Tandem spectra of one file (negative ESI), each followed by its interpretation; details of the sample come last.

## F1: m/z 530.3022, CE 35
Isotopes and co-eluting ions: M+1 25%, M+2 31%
mass_to_charge 480.3090, rel_int 37
mass_to_charge 255.2327, rel_int 100, id C16H31O2-
mass_to_charge 224.0691, rel_int 7
mass_to_charge 78.9587, rel_int 9
Annotation?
Likely the lipid LPC 16:0 (C24H50NO7P, [M+Cl]-). (p = 0.85). Retention time: 11.1 min.

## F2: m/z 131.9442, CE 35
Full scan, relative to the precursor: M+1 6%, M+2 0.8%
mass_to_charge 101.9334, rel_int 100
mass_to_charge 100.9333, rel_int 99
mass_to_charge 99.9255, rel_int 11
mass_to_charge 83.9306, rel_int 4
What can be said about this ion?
Likely inorganic or metal-containing ion. (p = 0.80). Retention time: 11.8 min.

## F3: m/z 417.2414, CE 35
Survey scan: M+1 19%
mass_to_charge 417.2408, rel_int 8, id C21H38O6P- (precursor)
mass_to_charge 281.2483, rel_int 100, id C18H33O2-
mass_to_charge 152.9954, rel_int 25, id C3H6O5P-
mass_to_charge 78.9587, rel_int 3
Identity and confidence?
[M-H]- of C21H39O6P; a weak lead is CPA(18:1(9Z)/0:0), CCCCCCCCC=CCCCCCCCC(=O)OCC1COP(=O)(O)O1 or something close to it. (p = 0.66). Retention time: 11.6 min.
Chance of each structure for C21H39O6P [M-H]-: CPA(18:1(9Z)/0:0), CCCCCCCCC=CCCCCCCCC(=O)OCC1COP(=O)(O)O1 (0.66); other (0.34)

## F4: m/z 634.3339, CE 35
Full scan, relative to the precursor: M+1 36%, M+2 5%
mass_to_charge 149.9860, rel_int 3
mass_to_charge 112.9853, rel_int 100, id C2H2NaO4-
Annotation?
Ion formula probably C28H54NNaO11P-. This ion alone may not settle the call. (p = 0.74). Retention time: 11.3 min.

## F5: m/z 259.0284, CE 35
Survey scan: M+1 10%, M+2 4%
mass_to_charge 259.0279, rel_int 8, id C10H11O6S- (precursor)
mass_to_charge 179.0709, rel_int 100, id C10H11O3- (piece *Oc1ccc(C(=O)OCCC)cc1)
mass_to_charge 137.0240, rel_int 16, id C7H5O3-
mass_to_charge 136.0160, rel_int 10, id C7H4O3-•
mass_to_charge 114.9023, rel_int 4
mass_to_charge 93.0342, rel_int 12, id C6H5O-
mass_to_charge 92.0264, rel_int 32, id C6H4O-•
Which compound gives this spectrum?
Likely propyl 4-hydroxybenzoate sulfate, CCCOC(=O)c1ccc(OS(=O)(=O)O)cc1 (C10H12O6S, [M-H]-). Likely class: Benzene and substituted derivatives. (p = 0.76). Retention time: 11.4 min.
Chance of each structure for C10H12O6S [M-H]-: propyl 4-hydroxybenzoate sulfate, CCCOC(=O)c1ccc(OS(=O)(=O)O)cc1 (0.76); other (0.24)

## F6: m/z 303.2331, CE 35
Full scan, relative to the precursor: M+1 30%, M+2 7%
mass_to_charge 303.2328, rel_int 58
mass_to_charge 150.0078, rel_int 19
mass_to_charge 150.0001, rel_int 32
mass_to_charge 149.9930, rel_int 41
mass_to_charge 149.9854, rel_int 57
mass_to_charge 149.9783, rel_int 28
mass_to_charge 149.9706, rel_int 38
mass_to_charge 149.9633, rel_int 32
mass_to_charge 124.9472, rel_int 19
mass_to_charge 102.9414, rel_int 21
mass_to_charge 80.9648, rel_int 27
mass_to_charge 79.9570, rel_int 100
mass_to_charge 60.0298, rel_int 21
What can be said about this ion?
Ion formula probably C20H31O2-. A better scan would help confirm this. Some main peaks are unassigned, so the spectrum may be mixed. Retention time: 11.2 min.

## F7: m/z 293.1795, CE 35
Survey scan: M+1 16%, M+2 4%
mass_to_charge 293.1788, rel_int 70, id C14H29O4S- (precursor)
mass_to_charge 256.3216, rel_int 4
mass_to_charge 248.1878, rel_int 4
mass_to_charge 236.1047, rel_int 18
mass_to_charge 221.1543, rel_int 23, id C14H21O2- loss of H8O2S
mass_to_charge 220.1466, rel_int 12
mass_to_charge 159.9170, rel_int 4
mass_to_charge 150.0147, rel_int 4
mass_to_charge 150.0076, rel_int 6
mass_to_charge 150.0000, rel_int 6
mass_to_charge 149.9922, rel_int 6
mass_to_charge 149.9845, rel_int 8
mass_to_charge 149.9762, rel_int 8
mass_to_charge 149.9693, rel_int 7
mass_to_charge 98.9092, rel_int 4
mass_to_charge 96.9598, rel_int 100, id HO4S-
mass_to_charge 80.9650, rel_int 5, id HO3S-
mass_to_charge 79.9570, rel_int 21
mass_to_charge 60.0910, rel_int 4
mass_to_charge 54.0392, rel_int 3
Best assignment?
Ion formula probably C14H29O4S-. This spectrum alone may not be enough to confirm it. (p = 0.71). Retention time: 11.4 min.
Chance of each structure for C14H30O4S [M-H]-: Myristyl sulfate, CCCCCCCCCCCCCCOS(=O)(=O)O (0.18); sodium-tetradecyl-sulfate, CCCCC(CC)CCC(CC(C)C)OS(=O)(=O)O (0.10); other (0.72)

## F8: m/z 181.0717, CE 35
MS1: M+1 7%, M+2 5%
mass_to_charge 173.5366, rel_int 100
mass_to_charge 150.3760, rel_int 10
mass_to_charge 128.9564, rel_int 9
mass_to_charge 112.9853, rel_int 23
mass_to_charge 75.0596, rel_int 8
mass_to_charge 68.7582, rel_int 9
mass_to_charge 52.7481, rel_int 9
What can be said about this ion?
Ion formula probably C6H13O6-. Some main peaks are unassigned, so the spectrum may be mixed. Retention time: 11.4 min.

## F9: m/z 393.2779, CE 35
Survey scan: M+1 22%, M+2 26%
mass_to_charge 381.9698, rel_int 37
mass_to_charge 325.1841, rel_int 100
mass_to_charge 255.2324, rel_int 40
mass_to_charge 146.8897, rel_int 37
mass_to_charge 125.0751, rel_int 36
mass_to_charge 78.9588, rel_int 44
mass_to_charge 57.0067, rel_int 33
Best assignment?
Ion formula C20H42O5P-; adduct and structure open. This ion alone may not settle the call. Some main peaks are unassigned, so the spectrum may be mixed. Retention time: 11.3 min.

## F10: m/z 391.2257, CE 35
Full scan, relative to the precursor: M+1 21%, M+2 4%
mass_to_charge 391.2241, rel_int 5, id C19H36O6P- (precursor)
mass_to_charge 350.0565, rel_int 4
mass_to_charge 279.0758, rel_int 3
mass_to_charge 255.2326, rel_int 100, id C16H31O2-
mass_to_charge 152.9956, rel_int 20, id C3H6O5P-
mass_to_charge 125.8839, rel_int 3
mass_to_charge 78.9587, rel_int 19, id O3P-
Identity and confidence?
[M-H]- of C19H37O6P; a weak lead is CPA(16:0/0:0), CCCCCCCCCCCCCCCC(=O)OCC1COP(=O)(O)O1 or something close to it. (p = 0.61). Retention time: 11.4 min.
Chance of each structure for C19H37O6P [M-H]-: CPA(16:0/0:0), CCCCCCCCCCCCCCCC(=O)OCC1COP(=O)(O)O1 (0.61); other (0.39)

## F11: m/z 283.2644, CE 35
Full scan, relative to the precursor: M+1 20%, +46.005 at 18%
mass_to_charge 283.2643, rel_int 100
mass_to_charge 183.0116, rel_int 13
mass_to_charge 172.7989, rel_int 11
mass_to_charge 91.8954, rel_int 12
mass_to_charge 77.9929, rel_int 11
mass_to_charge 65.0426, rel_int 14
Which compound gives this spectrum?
Ion formula probably C18H35O2-. Retention time: 11.1 min.

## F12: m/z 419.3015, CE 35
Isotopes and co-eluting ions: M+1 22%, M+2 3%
mass_to_charge 374.2448, rel_int 17
mass_to_charge 283.2642, rel_int 100, id C18H35O2-
mass_to_charge 281.2493, rel_int 3
mass_to_charge 211.2565, rel_int 3
mass_to_charge 152.9955, rel_int 23
mass_to_charge 78.9587, rel_int 6
mass_to_charge 68.9141, rel_int 3
What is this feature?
Ion formula probably C22H43O7-. (p = 0.74). Retention time: 11.5 min.

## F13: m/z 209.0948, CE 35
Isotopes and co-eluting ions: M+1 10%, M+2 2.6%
mass_to_charge 209.0945, rel_int 19, id C8H18O4P- (precursor)
mass_to_charge 153.0318, rel_int 11, id C4H10O4P- loss of C4H8
mass_to_charge 78.9587, rel_int 100, id O3P-
Annotation?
[M-H]- of C8H19O4P; a weak lead is Di-n-butyl phosphate, CCCCOP(=O)(O)OCCCC or something close to it. (p = 0.53). Retention time: 11.6 min.
Chance of each structure for C8H19O4P [M-H]-: Di-n-butyl phosphate, CCCCOP(=O)(O)OCCCC (0.45); ditert-butyl hydrogen phosphate, CC(C)(C)OP(=O)(O)OC(C)(C)C (0.04); bis(2-methylpropyl) hydrogen phosphate, CC(C)COP(=O)(O)OCC(C)C (0.04); other (0.47)

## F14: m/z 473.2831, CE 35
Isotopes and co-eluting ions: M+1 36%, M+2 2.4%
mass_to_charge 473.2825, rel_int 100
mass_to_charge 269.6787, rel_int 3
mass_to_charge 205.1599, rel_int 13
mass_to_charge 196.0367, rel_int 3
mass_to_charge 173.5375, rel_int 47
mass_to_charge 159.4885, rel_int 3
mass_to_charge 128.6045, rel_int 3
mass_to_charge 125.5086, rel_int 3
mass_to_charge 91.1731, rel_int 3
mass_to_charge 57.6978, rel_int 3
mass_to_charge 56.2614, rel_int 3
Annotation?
Ion formula probably C28H42O4P-. A better scan would help confirm this. Retention time: 11.4 min.

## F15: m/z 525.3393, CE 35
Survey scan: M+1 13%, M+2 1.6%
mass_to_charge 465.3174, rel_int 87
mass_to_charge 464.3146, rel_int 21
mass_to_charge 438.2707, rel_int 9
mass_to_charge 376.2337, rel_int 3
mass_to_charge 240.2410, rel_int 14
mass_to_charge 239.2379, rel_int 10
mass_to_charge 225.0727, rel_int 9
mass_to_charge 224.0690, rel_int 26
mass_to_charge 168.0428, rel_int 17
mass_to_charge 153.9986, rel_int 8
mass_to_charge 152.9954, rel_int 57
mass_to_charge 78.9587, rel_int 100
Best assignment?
Tentatively the lipid LPC O-16:1 (C24H50NO6P, [M+HCOO]-). What was isolated is the M+1 isotope of that ion. (p = 0.59). Retention time: 11.5 min.

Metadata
Species: Homo sapiens
Mass spectrometer: Thermo Fusion Tribrid Orbitrap
Preparation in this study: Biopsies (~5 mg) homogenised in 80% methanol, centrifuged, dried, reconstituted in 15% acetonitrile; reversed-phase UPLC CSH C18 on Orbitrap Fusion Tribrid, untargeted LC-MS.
Treatment: none (non-IBD control)
Clinical group: non-IBD control
Material: colon biopsy
Run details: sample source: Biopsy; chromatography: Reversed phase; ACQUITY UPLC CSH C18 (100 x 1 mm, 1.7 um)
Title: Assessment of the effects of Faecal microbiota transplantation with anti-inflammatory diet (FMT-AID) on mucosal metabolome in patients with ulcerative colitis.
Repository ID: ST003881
